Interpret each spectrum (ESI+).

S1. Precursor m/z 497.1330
350.0998:3 336.1006:3 298.1019:2 282.0888:5[C12H16N3O3S+] 276.0703:5 275.0680:32 257.0553:4 248.0744:4 247.0735:25 245.0557:3 233.0562:5 229.0625:13 189.0322:10 187.0564:2 183.0579:2 179.0800:3 179.0485:18 173.0616:4 172.0592:44[C7H10NO4+] 170.0264:8[C7H8NO2S+] 162.0219:13[C5H8NO3S+] 155.0795:4 154.0489:3 149.0401:7 148.0380:62[C8H6NO2+] 145.0601:3 144.0670:2 143.0277:3 142.0310:11[C6H8NOS+] 131.0519:9 130.0490:100[C5H8NO3+] 126.0540:2 120.0430:2 116.0154:2 84.0430:4 76.0225:8
Annotation: Ion C20H25N4O9S+, likely [M+H]+ of C20H24N4O9S; structure open. Likely class: Carboxylic acids and derivatives. RT = 3.0 min.
Chance of each structure for C20H24N4O9S [M+H]+: CC(=O)NC(CCC(=O)NC(CSC(=O)c1ccccc1NC=O)C(=O)NCC(=O)O)C(=O)O (in silico), p=10% | other, p=90%

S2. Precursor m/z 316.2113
316.2107:25[C16H30NO5+ precursor] 155.1067:7[C9H15O2+ (C7H15NO3 lost)] 149.0582:3 144.1012:11[C7H14NO2+ (C9H16O3 lost)] 137.0927:5 110.1029:8 109.1008:100[C8H13+] 85.0279:15[C4H5O2+]
Annotation: Tentatively the lipid CAR 9:1;O (C16H29NO5, [M+H]+). RT = 3.0 min

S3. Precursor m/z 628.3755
628.3776:100[C27H50N9O8+ precursor] 625.0305:2 586.3552:2[C26H48N7O8+ (CH2N2 lost)] 370.2470:3[C22H32N3O2+] 356.2015:2 355.1960:10[C16H27N4O5+] 314.1337:2 257.1607:6[C11H21N4O3+] 243.1198:3 242.1128:32 214.1153:8 213.1620:2[C16H21+] 185.1634:3[C10H21N2O+] 176.1230:3 175.1187:13[C6H15N4O2+] 171.0743:12 158.0916:3[C6H12N3O2+] 129.1009:2[C6H13N2O+] 86.0996:2
Annotation: Ion C27H50N9O8+, likely [M+H]+ of C27H49N9O8; structure open. Likely class: Carboxylic acids and derivatives. RT = 3.0 min

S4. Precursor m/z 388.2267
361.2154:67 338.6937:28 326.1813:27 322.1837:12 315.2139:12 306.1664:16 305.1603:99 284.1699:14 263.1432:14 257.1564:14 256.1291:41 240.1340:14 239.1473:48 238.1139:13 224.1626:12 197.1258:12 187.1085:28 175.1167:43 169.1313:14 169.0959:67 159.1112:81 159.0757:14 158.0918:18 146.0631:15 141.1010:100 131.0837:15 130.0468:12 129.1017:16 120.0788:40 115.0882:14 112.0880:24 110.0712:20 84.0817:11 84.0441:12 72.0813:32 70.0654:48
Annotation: Losses from the precursor: HCN to 361.2154. By mass alone: 84.0441 C4H6NO+, 72.0813 C4H10N+, 70.0654 C4H8N+. RT = 3.1 min

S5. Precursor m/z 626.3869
626.3867:31[C29H52N7O8+ precursor] 624.0311:29 623.0322:100 622.0297:5 560.0184:2 559.0174:4 558.0236:2 542.0162:2 541.0082:10 540.0061:2 496.2946:2 495.2952:5 478.9893:4 477.9869:2 476.9958:2 475.9951:2 467.3001:4 456.9904:2 397.2255:2 396.2260:8 394.9751:2 329.2266:4 328.2215:27 325.2233:2 300.1749:2 299.1714:12 281.1596:7 231.1701:5[C11H23N2O3+] 198.1295:2 197.1276:19[C10H17N2O2+] 187.1261:6 186.1225:46[C8H16N3O2+] 169.1318:16[C9H17N2O+] 130.1047:3 129.1019:42[C6H13N2O+] 84.0811:2
Annotation: Ion C29H52N7O8+, likely [M+H]+ of C29H51N7O8; structure open. RT = 3.1 min

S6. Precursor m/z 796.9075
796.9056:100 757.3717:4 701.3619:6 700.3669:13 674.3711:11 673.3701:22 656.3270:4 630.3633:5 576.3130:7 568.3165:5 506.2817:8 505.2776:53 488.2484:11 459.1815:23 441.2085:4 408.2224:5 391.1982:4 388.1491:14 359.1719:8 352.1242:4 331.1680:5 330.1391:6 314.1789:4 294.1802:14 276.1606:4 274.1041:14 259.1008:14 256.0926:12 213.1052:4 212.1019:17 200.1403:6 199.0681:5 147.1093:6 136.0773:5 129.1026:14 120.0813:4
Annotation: By mass alone: 129.1026 C6H13N2O+, 120.0813 C8H10N+. RT = 3.2 min

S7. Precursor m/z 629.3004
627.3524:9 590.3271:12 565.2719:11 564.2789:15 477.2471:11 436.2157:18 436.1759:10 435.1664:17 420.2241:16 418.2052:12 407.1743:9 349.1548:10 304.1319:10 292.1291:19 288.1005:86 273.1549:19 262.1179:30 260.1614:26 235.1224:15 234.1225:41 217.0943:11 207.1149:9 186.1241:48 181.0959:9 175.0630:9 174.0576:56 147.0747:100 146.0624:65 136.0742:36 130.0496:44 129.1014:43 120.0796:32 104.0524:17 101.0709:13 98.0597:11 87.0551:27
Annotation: By mass alone: 147.0747 C5H11N2O3+, 130.0496 C5H8NO3+, 101.0709 C4H9N2O+, 87.0551 C3H7N2O+. RT = 3.6 min

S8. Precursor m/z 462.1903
462.1952:7 387.1658:7 333.1508:6[C15H25O8+ (C4H7N3S lost)] 288.0655:10 243.0431:6 233.0547:10[C11H9N2O4+] 232.0464:4 231.0423:19 230.1182:13 212.1109:7 179.0475:18 178.0343:7 177.0326:100 163.0258:5 162.0214:26[C5H8NO3S+] 155.1031:10 145.0616:7 137.0946:4 131.0456:14[C4H7N2O3+] 130.0496:35[C5H8NO3+] 120.0798:4[C8H10N+] 116.0185:7 113.0338:4[C4H5N2O2+] 109.0996:5[C8H13+] 84.0427:8[C4H6NO+]
Annotation: Ion C19H32N3O8S+, likely [M+H]+ of C19H31N3O8S; structure open. Likely class: Carboxylic acids and derivatives. RT = 3.6 min

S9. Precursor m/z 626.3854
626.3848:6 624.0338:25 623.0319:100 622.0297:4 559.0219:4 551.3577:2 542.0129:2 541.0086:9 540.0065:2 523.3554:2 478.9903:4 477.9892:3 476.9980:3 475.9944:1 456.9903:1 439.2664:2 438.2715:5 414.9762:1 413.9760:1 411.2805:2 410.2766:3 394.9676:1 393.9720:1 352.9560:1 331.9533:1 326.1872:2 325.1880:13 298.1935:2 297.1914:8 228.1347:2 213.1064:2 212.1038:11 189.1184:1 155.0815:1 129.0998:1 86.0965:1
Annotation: Tentative composition C29H52N7O8+. Much of the strong signal is not assigned to this ion. RT = 3.6 min

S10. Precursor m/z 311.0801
311.0807:18[C12H15N4O4S+ precursor] 246.1053:2 245.1021:10[C12H13N4O2+ (H2O2S lost)] 230.0800:5 219.0257:1 218.0188:8 173.0557:8[C6H9N2O4+ (C6H6N2S lost)] 157.0782:5 157.0462:4 157.0180:1 156.0758:100[C6H10N3O2+ (C6H5NO2S lost)] 156.0106:35[C6H6NO2S+ (C6H9N3O2 lost)] 155.0677:6 154.0602:12[C6H8N3O2+ (C6H7NO2S lost)] 141.0522:6 139.0367:1 127.0485:3 110.0586:2 109.0443:1 108.0443:40[C6H6NO+] 92.0488:8[C6H6N+]
Annotation: Likely Sulfadimethoxine, COc1cc(NS(=O)(=O)c2ccc(N)cc2)nc(OC)n1 (C12H14N4O4S, [M+H]+). Likely class: Benzene and substituted derivatives. RT = 3.9 min.
Chance of each structure for C12H14N4O4S [M+H]+: Sulfadimethoxine, COc1cc(NS(=O)(=O)c2ccc(N)cc2)nc(OC)n1, p=79% | sulphamoprine, COc1cc(OC)nc(NS(=O)(=O)c2ccc(N)cc2)n1, p=9% | Sulfadoxine, COc1ncnc(NS(=O)(=O)c2ccc(N)cc2)c1OC, p=5% | other, p=7%

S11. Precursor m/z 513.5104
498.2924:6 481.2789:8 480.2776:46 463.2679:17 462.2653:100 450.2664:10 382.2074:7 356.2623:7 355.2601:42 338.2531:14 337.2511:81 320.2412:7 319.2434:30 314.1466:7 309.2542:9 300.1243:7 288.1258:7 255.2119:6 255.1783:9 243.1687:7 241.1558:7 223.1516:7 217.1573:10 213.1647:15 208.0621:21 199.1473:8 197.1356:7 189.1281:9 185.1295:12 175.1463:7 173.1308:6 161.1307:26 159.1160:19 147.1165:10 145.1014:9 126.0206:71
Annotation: By mass alone: 159.1160 C12H15+, 147.1165 C11H15+, 145.1014 C11H13+. RT = 4.0 min

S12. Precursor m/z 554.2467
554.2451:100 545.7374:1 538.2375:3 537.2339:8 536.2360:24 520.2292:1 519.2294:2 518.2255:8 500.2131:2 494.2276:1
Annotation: Losses from the precursor: H2O to 536.2360, 2 H2O to 518.2255. RT = 4.0 min

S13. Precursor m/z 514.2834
496.2687:13[C26H42NO6S+ (H2O lost)] 479.2561:7 478.2622:36[C26H40NO5S+ (2 H2O lost)] 462.2677:8 461.2525:13 460.2509:43[C26H38NO4S+ (3 H2O lost)] 371.2589:18 355.2508:7 354.2455:17 353.2475:38 352.1591:9 337.2469:14 336.2384:29 335.2336:100[C24H31O+ (C2H13NO6S lost)] 318.2272:11 317.2233:28[C24H29+ (C2H15NO7S lost)] 307.2449:9 300.1282:6 293.2242:13 267.1754:6[C16H27OS+] 253.1912:6 253.1588:28 241.1605:7[C14H25OS+] 235.1468:7[C18H19+] 227.1407:14[C16H19O+] 225.1638:7[C17H21+] 215.1398:6 211.1483:8[C16H19+] 209.1260:6 208.0631:12[C7H14NO4S+] 201.1572:6 199.1437:6 185.1277:7 163.1091:7 147.1161:12[C11H15+] 126.0208:62[C2H8NO3S+]
Annotation: Tentatively 7-oxo-taurodeoxycholate, CC(CCC(=O)NCCS(=O)(=O)O)C1CCC2C3C(=O)CC4CC(O)CCC4(C)C3CC(O)C12C (C26H43NO7S, [M+H]+). Likely class: Steroids and steroid derivatives. RT = 4.1 min.
Chance of each structure for C26H43NO7S [M+H]+: 7-oxo-taurodeoxycholate, CC(CCC(=O)NCCS(=O)(=O)O)C1CCC2C3C(=O)CC4CC(O)CCC4(C)C3CC(O)C12C, p=69% | other, p=31%

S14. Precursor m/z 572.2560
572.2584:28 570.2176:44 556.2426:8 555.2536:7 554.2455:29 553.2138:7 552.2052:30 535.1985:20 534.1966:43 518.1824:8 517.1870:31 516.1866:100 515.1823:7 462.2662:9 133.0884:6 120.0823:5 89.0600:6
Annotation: Losses from the precursor: H2O to 554.2455. By mass alone: 89.0600 C4H9O2+. RT = 4.4 min

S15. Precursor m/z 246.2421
246.2417:100[C14H32NO2+ precursor] 228.2307:16[C14H30NO+ (H2O lost)] 106.0849:5
Annotation: Ion formula C14H32NO2+; adduct and structure open. Likely class: Fatty Acyls. RT = 4.5 min

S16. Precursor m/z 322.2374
322.2377:100[C19H32NO3+ precursor] 291.2125:8 290.2100:43[C18H28NO2+ (CH4O lost)] 263.2217:2 262.2161:9[C17H28NO+ (C2H4O2 lost)] 193.1391:2 179.1289:5[C11H17NO+•] 178.1231:2[C11H16NO+ (C8H16O2 lost)] 136.0747:4[C8H10NO+ (C11H22O2 lost)] 123.0666:4 122.0610:4
Annotation: Tentatively methyl 12-(5-hydroxy-6-methyl-2-pyridinyl)dodecanoate, COC(=O)CCCCCCCCCCCc1ccc(O)c(C)n1 or a related isomer (C19H31NO3, [M+H]+). RT = 4.8 min.
Chance of each structure for C19H31NO3 [M+H]+: methyl 12-(5-hydroxy-6-methyl-2-pyridinyl)dodecanoate, COC(=O)CCCCCCCCCCCc1ccc(O)c(C)n1, p=27% | other, p=73%

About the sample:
Organism or sample type: Mus musculus
Acquired on: impact
Method: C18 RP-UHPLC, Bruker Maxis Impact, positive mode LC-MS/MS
Keywords: GNPS, Metabolomics, mus musculus
Repository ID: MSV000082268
